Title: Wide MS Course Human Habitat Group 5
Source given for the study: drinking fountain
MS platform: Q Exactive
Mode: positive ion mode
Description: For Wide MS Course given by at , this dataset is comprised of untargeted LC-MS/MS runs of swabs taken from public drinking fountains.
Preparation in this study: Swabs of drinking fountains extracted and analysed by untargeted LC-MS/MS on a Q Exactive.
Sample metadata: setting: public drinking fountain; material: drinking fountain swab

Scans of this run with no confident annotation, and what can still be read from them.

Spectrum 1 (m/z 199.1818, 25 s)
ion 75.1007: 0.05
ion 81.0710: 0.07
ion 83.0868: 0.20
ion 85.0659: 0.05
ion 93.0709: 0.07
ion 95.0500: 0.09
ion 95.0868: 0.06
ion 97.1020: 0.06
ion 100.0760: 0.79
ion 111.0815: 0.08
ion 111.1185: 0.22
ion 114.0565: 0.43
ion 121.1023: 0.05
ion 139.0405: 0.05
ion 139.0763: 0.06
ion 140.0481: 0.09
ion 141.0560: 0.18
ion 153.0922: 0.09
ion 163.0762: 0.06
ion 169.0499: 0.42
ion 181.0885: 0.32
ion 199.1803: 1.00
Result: Likely inorganic or metal-containing ion. A better scan would help confirm this. Confidence 0.67.

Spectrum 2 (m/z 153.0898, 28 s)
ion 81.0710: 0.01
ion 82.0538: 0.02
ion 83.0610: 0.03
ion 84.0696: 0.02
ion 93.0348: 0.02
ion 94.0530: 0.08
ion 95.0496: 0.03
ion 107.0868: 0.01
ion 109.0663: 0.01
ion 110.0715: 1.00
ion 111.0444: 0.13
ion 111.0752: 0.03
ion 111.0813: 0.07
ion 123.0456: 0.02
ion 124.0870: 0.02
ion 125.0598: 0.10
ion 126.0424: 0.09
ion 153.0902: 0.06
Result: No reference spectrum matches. No formula scored well. Low-mass fragments fit 125.0598 C7H9O2+, 111.0444 C6H7O2+, 110.0715 C5H8N3+.

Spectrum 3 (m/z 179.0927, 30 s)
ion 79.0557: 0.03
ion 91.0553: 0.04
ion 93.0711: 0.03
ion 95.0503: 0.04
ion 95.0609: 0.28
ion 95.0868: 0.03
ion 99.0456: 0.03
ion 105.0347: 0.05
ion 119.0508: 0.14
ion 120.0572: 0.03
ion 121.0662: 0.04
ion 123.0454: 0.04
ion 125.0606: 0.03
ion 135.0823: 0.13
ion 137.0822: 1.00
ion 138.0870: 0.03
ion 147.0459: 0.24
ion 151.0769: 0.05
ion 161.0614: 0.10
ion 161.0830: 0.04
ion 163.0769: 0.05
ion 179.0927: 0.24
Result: Tentative composition C8H11N4O+. A better scan would help confirm this. Confidence 0.78.
Fragment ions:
- 179.0927 = precursor
- 137.0822 = C6H9N4+ loss of C2H2O
- 95.0609 = C5H7N2+ loss of C3H4N2O

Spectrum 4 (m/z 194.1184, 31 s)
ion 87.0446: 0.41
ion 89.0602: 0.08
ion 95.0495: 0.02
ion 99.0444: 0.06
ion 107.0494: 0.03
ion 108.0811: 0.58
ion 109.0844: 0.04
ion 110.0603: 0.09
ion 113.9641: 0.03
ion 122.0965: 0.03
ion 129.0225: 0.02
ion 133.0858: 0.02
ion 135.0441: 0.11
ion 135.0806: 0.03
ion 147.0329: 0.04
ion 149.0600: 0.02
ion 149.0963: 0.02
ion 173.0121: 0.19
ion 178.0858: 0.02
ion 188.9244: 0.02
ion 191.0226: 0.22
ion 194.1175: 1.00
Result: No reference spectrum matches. No formula scored well. Mass differences fit C3H9N to 135.0441. Low-mass fragments fit 110.0603 C6H8NO+, 108.0811 C7H10N+, 99.0444 C5H7O2+, 89.0602 C4H9O2+, 87.0446 C4H7O2+.

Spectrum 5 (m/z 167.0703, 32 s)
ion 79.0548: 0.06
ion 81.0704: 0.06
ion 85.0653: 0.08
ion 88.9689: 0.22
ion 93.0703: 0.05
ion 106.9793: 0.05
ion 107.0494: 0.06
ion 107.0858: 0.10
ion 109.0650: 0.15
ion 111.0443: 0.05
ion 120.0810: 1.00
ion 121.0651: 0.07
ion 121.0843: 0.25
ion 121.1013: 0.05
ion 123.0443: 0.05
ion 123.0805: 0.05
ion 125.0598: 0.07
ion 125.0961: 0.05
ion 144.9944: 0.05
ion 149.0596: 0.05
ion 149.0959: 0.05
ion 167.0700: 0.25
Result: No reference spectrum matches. No formula scored well. Low-mass fragments fit 125.0598 C7H9O2+, 123.0443 C7H7O2+, 121.0651 C8H9O+, 109.0650 C7H9O+, 107.0858 C8H11+, 107.0494 C7H7O+, 93.0703 C7H9+, 85.0653 C5H9O+, 81.0704 C6H9+, 79.0548 C6H7+.

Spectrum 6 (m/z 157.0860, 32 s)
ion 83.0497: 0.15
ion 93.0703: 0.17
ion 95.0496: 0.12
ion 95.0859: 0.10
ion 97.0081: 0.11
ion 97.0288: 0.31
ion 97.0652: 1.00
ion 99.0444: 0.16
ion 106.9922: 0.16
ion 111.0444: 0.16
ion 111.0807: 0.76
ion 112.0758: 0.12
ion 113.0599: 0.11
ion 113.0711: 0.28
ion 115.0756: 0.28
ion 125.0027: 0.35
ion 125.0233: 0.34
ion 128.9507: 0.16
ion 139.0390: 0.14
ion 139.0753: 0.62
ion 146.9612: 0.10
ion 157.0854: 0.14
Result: Ion formula C8H13O3+; adduct and structure open. A better scan would help confirm this. Confidence 0.97.
Fragment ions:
- 157.0854 = precursor
- 139.0753 = C8H11O2+ loss of H2O
- 115.0756 = C6H11O2+ loss of C2H2O
- 113.0599 = C6H9O2+ loss of C2H4O
- 111.0807 = C7H11O+ loss of CH2O2
- 111.0444 = C6H7O2+ loss of C2H6O
- 99.0444 = C5H7O2+ loss of C3H6O
- 97.0652 = C6H9O+ loss of C2H4O2
- 97.0288 = C5H5O2+ loss of C3H8O
- 95.0859 = C7H11+ loss of CH2O3
- 95.0496 = C6H7O+ loss of C2H6O2
- 93.0703 = C7H9+ loss of CH2O2 + H2O
- 83.0497 = C5H7O+ loss of C3H6O2

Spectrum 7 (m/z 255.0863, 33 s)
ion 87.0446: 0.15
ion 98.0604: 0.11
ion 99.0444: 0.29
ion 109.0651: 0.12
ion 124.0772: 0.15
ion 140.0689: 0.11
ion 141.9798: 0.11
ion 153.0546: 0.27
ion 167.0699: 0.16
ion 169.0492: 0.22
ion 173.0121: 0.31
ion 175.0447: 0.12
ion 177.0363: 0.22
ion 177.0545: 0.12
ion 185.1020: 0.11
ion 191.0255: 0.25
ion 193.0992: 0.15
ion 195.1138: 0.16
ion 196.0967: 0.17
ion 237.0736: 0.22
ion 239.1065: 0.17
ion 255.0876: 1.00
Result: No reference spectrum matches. No formula scored well. Low-mass fragments fit 153.0546 C8H9O3+, 109.0651 C7H9O+, 99.0444 C5H7O2+, 98.0604 C5H8NO+, 87.0446 C4H7O2+.

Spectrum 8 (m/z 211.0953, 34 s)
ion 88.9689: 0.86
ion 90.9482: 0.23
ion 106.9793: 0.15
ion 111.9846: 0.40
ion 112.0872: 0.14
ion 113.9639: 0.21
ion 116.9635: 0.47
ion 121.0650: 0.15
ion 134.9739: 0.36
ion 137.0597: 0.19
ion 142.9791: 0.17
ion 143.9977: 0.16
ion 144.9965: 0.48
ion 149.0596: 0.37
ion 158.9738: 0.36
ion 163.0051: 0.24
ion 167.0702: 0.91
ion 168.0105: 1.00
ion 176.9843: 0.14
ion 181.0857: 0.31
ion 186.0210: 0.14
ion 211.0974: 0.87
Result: Tentative composition C11H15O4+. A better scan would help confirm this. Some main peaks are unassigned, so the spectrum may be mixed.

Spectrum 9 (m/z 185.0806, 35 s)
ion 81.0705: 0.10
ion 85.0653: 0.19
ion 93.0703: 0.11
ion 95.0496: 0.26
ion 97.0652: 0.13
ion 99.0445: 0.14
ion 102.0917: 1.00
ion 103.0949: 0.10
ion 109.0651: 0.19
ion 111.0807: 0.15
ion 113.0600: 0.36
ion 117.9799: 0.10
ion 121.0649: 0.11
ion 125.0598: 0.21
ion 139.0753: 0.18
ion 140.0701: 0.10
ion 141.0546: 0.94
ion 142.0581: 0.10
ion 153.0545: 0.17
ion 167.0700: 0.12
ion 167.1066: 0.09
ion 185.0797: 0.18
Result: Ion C9H13O4+, likely [M+H]+ of C9H12O4; structure open. Confidence 0.96.
Fragment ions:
- 185.0797 = precursor
- 167.0700 = C9H11O3+ loss of H2O
- 153.0545 = C8H9O3+ loss of CH4O
- 141.0546 = C7H9O3+ loss of C2H4O
- 139.0753 = C8H11O2+ loss of CH2O2
- 125.0598 = C7H9O2+ loss of C2H4O2
- 121.0649 = C8H9O+ loss of CH2O2 + H2O
- 113.0600 = C6H9O2+ loss of C3H4O2
- 111.0807 = C7H11O+ loss of C2H2O3
- 109.0651 = C7H9O+ loss of C2H4O3
- 99.0445 = C5H7O2+ loss of C4H6O2
- 97.0652 = C6H9O+ loss of C3H4O3
- 95.0496 = C6H7O+ loss of C3H6O3
- 93.0703 = C7H9+ loss of C2H4O4
- 85.0653 = C5H9O+ loss of C4H4O3
- 81.0705 = C6H9+ loss of C3H4O4

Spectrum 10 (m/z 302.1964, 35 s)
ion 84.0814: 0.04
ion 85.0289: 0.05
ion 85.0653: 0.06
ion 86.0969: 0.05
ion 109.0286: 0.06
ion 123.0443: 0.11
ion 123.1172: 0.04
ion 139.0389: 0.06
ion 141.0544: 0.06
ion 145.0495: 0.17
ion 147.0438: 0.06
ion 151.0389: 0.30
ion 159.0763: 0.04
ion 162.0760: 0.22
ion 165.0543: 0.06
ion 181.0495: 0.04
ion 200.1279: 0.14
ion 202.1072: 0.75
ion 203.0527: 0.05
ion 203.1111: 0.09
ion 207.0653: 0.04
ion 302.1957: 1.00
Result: Tentative composition C15H28NO5+. Confidence 0.56.
Fragment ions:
- 302.1957 = precursor
- 202.1072 = C9H16NO4+ loss of C6H12O
- 200.1279 = C10H18NO3+ loss of C5H10O2
- 165.0543 = C9H9O3+ loss of C6H19NO2
- 162.0760 = C6H12NO4+ loss of C9H16O
- 151.0389 = C8H7O3+ loss of C7H21NO2
- 147.0438 = C9H7O2+ loss of C6H21NO3
- 145.0495 = C6H9O4+ loss of C9H19NO
- 141.0544 = C7H9O3+ loss of C8H19NO2
- 139.0389 = C7H7O3+ loss of C8H21NO2
- 123.1172 = C9H15+ loss of C6H13NO5
- 123.0443 = C7H7O2+ loss of C8H21NO3
- 109.0286 = C6H5O2+ loss of C9H23NO3
- 86.0969 = C5H12N+
- 85.0653 = C5H9O+
- 85.0289 = C4H5O2+
- 84.0814 = C5H10N+
Structure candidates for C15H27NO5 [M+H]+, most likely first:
- CC1(C)CC(O)CC(C)(C)N1CCOC(=O)CCC(=O)O, p=0.22
- CC1(C)CC(O)CC(C)(C)N1CCOC(=O)CCOC=O, p=0.08
- not listed, p=0.70

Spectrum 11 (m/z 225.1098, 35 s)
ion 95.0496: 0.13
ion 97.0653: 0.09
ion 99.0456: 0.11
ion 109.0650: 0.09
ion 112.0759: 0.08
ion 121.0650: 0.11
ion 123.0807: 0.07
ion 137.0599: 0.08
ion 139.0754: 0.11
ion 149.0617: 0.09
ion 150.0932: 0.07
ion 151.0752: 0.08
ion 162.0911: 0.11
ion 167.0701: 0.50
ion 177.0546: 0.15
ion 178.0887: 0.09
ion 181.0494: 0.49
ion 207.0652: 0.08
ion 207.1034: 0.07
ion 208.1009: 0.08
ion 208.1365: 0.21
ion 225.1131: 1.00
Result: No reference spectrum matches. No formula scored well. Low-mass fragments fit 97.0653 C6H9O+.

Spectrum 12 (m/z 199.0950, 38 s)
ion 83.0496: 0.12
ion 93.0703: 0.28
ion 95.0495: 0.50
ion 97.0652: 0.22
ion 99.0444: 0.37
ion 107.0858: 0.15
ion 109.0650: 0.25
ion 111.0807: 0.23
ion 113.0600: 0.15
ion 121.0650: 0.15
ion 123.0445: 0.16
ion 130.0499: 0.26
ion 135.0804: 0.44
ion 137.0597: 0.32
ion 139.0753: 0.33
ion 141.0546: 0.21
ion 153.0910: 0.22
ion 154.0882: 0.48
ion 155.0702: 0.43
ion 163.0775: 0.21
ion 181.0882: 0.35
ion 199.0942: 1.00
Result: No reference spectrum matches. No formula scored well. Mass differences fit C2H4O2 to 139.0753. Low-mass fragments fit 155.0702 C8H11O3+, 141.0546 C7H9O3+, 130.0499 C5H8NO3+, 123.0445 C7H7O2+, 121.0650 C8H9O+, 113.0600 C6H9O2+, 111.0807 C7H11O+, 109.0650 C7H9O+, 107.0858 C8H11+, 99.0444 C5H7O2+, 97.0652 C6H9O+, 95.0495 C6H7O+, 93.0703 C7H9+, 83.0496 C5H7O+.

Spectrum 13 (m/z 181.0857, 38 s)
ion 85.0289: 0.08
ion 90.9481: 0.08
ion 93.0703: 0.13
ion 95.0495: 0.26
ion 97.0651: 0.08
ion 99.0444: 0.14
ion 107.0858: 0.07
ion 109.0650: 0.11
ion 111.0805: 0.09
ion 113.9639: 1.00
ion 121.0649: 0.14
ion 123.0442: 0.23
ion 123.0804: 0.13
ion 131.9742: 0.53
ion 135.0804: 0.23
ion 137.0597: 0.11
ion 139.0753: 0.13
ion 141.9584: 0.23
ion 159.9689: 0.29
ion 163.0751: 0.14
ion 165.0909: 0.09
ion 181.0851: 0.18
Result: Tentative composition C10H13O3+.

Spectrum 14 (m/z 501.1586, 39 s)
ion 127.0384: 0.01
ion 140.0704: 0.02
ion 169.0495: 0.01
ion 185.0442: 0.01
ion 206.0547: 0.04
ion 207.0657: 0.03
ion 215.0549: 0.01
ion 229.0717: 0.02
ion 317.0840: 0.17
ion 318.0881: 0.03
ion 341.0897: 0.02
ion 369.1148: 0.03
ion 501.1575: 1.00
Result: [M+Na]+ of C20H30O13; a weak lead is COc1cc(OC)c(OC2OC(COC3OCC(O)(CO)C3O)C(O)C(O)C2O)c(OC)c1 or something close to it. Class: Organooxygen compounds. Confidence 0.51.
Fragment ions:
- 501.1575 = precursor
- 369.1148 = C15H22NaO9+ loss of C5H8O4
- 317.0840 = C11H18NaO9+ loss of C9H12O4
- 229.0717 = C10H13O6+
- 215.0549 = C9H11O6+
- 207.0657 = C11H11O4+
- 206.0547 = C9H11NaO4+•
- 169.0495 = C8H9O4+

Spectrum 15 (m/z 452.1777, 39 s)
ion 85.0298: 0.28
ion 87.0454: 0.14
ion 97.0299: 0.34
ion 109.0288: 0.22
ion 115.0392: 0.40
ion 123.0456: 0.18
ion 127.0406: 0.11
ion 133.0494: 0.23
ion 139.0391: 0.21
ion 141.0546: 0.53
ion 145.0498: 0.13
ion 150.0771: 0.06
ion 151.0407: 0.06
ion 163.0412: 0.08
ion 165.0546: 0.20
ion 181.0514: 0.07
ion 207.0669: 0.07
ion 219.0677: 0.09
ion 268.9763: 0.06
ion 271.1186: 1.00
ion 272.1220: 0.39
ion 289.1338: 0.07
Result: [M+NH4]+ of C18H26O12; a weak lead is COc1cc(OC2OC(COC3OCC(O)(CO)C3O)C(O)C(O)C2O)ccc1O or something close to it. Confidence 0.51.
Fragment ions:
- 271.1186 = C13H19O6+ loss of C5H11NO6
- 165.0546 = C9H9O3+
- 150.0771 = C5H12NO4+
- 145.0498 = C6H9O4+
- 141.0546 = C7H9O3+
- 139.0391 = C7H7O3+
- 133.0494 = C5H9O4+
- 115.0392 = C5H7O3+
- 109.0288 = C6H5O2+
